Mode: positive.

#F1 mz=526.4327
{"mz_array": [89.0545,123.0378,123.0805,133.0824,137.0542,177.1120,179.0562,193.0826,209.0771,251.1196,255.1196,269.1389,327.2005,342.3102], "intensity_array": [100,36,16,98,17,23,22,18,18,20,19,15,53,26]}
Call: Ion formula probably C27H60NO8+. The call may need more than this one scan. Much of the strong signal is not assigned to this ion. Retention time: 9.1 min.

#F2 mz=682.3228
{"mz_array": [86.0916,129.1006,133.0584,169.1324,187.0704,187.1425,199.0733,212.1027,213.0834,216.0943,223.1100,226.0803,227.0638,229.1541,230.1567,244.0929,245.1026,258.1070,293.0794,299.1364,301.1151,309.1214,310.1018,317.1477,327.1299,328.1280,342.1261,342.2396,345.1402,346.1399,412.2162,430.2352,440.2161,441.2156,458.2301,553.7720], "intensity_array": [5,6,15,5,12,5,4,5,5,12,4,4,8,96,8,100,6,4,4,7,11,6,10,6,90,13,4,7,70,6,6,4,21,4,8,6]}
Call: Ion formula probably C33H49KN5O8+. This ion alone may not settle the call. Retention time: 4.0 min.
Annotated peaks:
m/z 441.2156 C23H34KN2O4+
m/z 345.1402 C13H21N4O7+
m/z 317.1477 C12H26KN2O5+
m/z 309.1214 C13H22KN2O4+
m/z 299.1364 C12H24KN2O4+
m/z 244.0929 C9H14N3O5+
m/z 229.1541 C11H21N2O3+
m/z 223.1100 C11H20KO2+
m/z 213.0834 C4H13N4O6+
m/z 212.1027 C9H14N3O3+
m/z 187.0704 C7H11N2O4+

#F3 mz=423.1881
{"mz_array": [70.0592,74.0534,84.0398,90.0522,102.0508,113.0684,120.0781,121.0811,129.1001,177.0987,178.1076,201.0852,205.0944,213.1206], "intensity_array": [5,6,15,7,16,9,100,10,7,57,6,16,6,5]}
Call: Ion formula probably C19H27N4O7+. Retention time: 3.0 min.
Annotated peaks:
m/z 178.1076 C7H16NO4+
m/z 177.0987 C5H13N4O3+

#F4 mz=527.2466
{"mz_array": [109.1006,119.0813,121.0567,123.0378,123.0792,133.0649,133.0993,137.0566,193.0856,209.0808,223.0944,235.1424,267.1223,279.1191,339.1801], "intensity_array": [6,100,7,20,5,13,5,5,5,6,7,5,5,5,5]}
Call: Small ions: 119.0813 C4H11N2O2+, 109.1006 C8H13+. Retention time: 9.8 min.

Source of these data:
Source: Homo sapiens
MS platform: maXis
Preparation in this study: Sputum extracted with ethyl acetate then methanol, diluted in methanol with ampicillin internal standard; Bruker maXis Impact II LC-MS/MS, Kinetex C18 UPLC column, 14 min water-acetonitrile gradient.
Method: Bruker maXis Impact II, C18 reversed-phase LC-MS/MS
Clinical group: cystic fibrosis
Material: sputum
Extract: ethyl acetate and methanol
Dataset: Longitudinal CF Sputum Samples
Repository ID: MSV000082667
